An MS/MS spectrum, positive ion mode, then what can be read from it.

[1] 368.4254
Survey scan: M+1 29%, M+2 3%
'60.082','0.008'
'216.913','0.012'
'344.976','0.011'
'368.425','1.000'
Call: Tentative composition C25H54N+. A better scan would help confirm this. Retention 349 s.

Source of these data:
Source: Danio rerio
Acquired on: Thermo Q Exactive HF-X Orbitrap
Sample: material: muscle; genotype: wild type; method: reversed phase C18, positive/negative switching, lipidomics; time: 4 weeks; chromatography: Reversed phase; ACQUITY UPLC BEH C18 (100 x 2.1mm,1.7um)
Study: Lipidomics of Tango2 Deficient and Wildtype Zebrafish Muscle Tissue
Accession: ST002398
